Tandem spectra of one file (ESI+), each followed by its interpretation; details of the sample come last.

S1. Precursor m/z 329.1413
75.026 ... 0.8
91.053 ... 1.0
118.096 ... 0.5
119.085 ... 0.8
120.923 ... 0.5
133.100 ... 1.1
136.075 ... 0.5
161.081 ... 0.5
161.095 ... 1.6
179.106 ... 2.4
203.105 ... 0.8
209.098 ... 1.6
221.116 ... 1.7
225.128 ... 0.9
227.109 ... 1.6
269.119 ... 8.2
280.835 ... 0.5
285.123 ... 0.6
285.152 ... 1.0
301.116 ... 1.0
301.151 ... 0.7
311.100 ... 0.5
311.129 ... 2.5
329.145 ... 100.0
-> Neutral losses: H2O to 311.129, CO2 to 285.152, C2H4O2 to 269.119. Formula candidates: C16H25O5S+ (score 0.90, explains 65%). The first would be C16H24O5S as [M+H]+. Assuming C16H25O5S+: peaks explained: 311.129 C16H23O4S+, 269.119 C14H21O3S+, 227.109 C12H19O2S+, 221.116 C13H17O3+, 209.098 C12H17OS+, 203.105 C13H15O2+, 179.106 C11H15O2+, 161.095 C11H13O+, 161.081 C7H13O4+, 133.100 C10H13+, 119.085 C9H11+, 91.053 C7H7+, 75.026 C3H7S+. Elutes at 3.4 min.

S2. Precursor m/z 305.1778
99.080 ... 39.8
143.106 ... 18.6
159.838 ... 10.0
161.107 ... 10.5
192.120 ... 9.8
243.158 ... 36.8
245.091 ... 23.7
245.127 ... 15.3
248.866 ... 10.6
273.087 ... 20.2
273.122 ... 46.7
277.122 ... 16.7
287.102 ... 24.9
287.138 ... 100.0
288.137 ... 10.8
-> Fragments with one fitting formula: 161.107 C10H13N2+, 143.106 C8H15O2+, 99.080 C6H11O+. Elutes at 3.4 min.

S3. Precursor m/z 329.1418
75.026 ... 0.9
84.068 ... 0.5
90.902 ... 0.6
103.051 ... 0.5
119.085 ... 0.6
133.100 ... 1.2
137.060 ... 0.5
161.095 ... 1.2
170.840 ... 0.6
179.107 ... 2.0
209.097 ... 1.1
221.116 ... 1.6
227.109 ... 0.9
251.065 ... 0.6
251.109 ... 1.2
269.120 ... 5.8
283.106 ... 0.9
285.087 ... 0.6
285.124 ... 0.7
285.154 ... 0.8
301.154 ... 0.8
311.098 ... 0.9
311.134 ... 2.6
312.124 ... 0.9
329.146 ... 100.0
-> Neutral losses: C2H4O2 to 269.120. Fragments with one fitting formula: 161.095 C11H13O+, 133.100 C10H13+, 119.085 C9H11+. Elutes at 3.5 min.

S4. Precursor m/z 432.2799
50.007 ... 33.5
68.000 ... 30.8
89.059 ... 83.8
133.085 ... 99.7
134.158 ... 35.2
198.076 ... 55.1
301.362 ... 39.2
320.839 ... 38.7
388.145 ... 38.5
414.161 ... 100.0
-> Ion formula C18H42NO10+; adduct and structure open. This scan alone may not settle the call. Elutes at 3.5 min.

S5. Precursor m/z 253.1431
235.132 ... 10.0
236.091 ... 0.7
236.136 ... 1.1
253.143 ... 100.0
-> Ion C14H21O4+, likely [M+H]+ of C14H20O4; structure open. Elutes at 3.6 min.
Assigned peaks: 253.143 C14H21O4+ (precursor) | 235.132 C14H19O3+ loss of H2O

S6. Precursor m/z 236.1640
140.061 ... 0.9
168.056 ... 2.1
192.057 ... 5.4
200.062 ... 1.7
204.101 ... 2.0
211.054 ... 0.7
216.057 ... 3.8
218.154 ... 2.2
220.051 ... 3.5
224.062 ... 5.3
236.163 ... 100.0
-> Ion formula C14H22NO2+; adduct and structure open. This scan alone may not settle the call. Elutes at 3.6 min.

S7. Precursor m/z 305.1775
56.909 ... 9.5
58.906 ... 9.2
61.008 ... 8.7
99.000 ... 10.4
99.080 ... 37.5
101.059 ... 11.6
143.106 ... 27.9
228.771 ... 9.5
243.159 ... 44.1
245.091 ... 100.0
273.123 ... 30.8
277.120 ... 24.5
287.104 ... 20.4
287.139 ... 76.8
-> Fragments with one fitting formula: 143.106 C8H15O2+, 101.059 C5H9O2+, 99.080 C6H11O+. Elutes at 3.6 min.

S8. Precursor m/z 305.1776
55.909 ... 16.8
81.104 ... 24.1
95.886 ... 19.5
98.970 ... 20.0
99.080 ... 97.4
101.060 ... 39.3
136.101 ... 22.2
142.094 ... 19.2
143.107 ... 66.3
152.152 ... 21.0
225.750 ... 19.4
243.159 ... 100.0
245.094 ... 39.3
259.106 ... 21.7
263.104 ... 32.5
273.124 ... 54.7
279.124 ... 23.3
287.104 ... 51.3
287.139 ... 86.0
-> Fragments with one fitting formula: 101.060 C5H9O2+, 99.080 C6H11O+. Elutes at 3.7 min.

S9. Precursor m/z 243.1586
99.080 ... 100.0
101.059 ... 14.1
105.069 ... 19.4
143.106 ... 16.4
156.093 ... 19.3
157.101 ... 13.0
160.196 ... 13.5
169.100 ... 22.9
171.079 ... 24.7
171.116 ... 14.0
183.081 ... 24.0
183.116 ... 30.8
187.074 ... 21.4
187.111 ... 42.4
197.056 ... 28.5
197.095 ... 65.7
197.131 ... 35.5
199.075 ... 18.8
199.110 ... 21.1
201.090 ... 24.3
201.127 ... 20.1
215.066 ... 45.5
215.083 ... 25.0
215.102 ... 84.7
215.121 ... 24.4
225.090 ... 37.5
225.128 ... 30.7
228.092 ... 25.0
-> Tentative composition C13H23O4+. This scan alone may not settle the call. Elutes at 3.7 min.

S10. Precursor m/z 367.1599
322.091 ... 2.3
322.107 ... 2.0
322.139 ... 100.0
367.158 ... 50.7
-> Tentative composition C16H23N4O6+. Elutes at 3.9 min.
Assigned peaks: 367.158 C16H23N4O6+ (precursor) | 322.139 C15H20N3O5+ loss of CH3NO

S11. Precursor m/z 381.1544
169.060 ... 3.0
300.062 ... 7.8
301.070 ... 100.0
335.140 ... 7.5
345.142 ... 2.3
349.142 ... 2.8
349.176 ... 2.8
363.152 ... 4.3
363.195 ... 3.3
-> Formula candidates: C19H25O8+ (score 0.14, explains 35%). Elutes at 4.3 min.

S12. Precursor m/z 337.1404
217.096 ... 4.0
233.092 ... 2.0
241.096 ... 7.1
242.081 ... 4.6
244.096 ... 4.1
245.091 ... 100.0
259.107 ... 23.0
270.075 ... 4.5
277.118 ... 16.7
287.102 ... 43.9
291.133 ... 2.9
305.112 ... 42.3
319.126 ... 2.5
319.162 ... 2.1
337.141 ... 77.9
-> Neutral losses: CH4O to 305.112, C2H4O2 to 277.118. Elutes at 4.4 min.

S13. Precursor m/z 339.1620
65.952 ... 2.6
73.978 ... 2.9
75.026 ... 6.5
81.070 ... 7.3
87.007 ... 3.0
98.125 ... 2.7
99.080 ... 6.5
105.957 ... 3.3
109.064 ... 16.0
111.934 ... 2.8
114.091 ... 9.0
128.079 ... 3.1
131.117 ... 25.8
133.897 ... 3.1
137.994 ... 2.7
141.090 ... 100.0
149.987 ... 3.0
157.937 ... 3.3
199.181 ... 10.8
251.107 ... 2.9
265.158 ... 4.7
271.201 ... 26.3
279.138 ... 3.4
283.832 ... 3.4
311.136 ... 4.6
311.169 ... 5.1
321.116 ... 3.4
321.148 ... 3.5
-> Fragments with one fitting formula: 141.090 C8H13O2+, 131.117 C6H15N2O+, 114.091 C6H12NO+, 109.064 C7H9O+, 99.080 C6H11O+, 81.070 C6H9+. Formula candidates: C18H27O4S+ (score 0.27, explains 37%). Elutes at 4.5 min.

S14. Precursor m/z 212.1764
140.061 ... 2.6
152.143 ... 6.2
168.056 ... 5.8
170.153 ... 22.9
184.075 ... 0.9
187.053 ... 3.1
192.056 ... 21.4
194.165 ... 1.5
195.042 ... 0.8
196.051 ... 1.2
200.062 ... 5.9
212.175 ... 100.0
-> Fragments with one fitting formula: 170.153 C10H20NO+, 152.143 C10H18N+. Elutes at 4.9 min.

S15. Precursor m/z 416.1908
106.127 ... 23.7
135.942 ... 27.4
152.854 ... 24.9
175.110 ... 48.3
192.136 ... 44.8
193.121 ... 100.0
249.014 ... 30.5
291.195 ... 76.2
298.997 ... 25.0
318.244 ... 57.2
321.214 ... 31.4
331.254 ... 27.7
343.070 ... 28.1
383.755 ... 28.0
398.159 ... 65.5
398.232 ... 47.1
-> Tentative composition C19H30NO9+. This ion alone may not settle the call. Elutes at 5.0 min.

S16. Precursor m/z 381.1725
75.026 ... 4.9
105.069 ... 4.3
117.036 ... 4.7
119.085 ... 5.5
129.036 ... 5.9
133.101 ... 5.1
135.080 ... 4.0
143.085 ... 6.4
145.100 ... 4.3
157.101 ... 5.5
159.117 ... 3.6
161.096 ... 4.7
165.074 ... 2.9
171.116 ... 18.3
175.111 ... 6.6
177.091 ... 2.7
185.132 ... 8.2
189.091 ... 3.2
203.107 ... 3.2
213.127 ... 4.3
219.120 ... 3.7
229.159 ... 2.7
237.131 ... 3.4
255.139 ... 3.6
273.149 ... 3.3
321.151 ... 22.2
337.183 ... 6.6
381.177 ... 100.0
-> Neutral losses: CO2 to 337.183, C2H4O2 to 321.151, C6H10O5 to 219.120. Fragments with one fitting formula: 171.116 C13H15+, 157.101 C12H13+, 145.100 C11H13+, 143.085 C11H11+, 133.101 C10H13+, 119.085 C9H11+, 105.069 C8H9+. Formula candidates: C20H29O5S+ (score 0.21, explains 74%). Elutes at 5.1 min.

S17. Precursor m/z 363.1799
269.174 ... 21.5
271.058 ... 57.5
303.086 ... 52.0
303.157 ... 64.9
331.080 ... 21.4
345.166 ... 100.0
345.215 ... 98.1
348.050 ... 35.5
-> Ion formula C20H27O6+; adduct and structure open. Elutes at 5.3 min.

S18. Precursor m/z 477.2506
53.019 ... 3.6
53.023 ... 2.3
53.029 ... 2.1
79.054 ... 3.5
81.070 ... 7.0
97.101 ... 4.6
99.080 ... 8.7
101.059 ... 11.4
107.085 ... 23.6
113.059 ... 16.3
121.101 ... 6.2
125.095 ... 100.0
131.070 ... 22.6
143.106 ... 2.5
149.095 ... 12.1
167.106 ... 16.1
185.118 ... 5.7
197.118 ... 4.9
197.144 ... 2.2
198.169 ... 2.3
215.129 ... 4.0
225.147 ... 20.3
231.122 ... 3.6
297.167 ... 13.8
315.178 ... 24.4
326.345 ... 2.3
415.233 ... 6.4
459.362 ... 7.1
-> Fragments with one fitting formula: 167.106 C10H15O2+, 149.095 C10H13O+, 131.070 C6H11O3+, 125.095 C8H13O+, 121.101 C9H13+, 113.059 C6H9O2+, 107.085 C8H11+, 101.059 C5H9O2+, 99.080 C6H11O+, 81.070 C6H9+. Formula candidates: C25H38N2O5P+ (score 0.45, explains 80%). Elutes at 5.4 min.

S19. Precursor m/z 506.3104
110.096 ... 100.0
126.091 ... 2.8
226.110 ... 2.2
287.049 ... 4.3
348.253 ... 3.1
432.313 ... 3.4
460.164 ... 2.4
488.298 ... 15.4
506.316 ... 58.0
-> Neutral losses: H2O to 488.298. Fragments with one fitting formula: 110.096 C7H12N+. Elutes at 5.7 min.

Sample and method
Source given for the study: environmental samples
Instrument: LTQ Orbitrap Elite
Preparation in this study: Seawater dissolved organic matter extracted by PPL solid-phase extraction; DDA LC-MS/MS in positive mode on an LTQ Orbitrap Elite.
Extract: PPL solid-phase extraction
Setting: coastal pier, diel sampling
Method: positive mode DDA LC-MS/MS, LTQ Orbitrap Elite
Material: seawater dissolved organic matter
Project: Scripps Diel Pier Study 2022 DOM Positive Mode
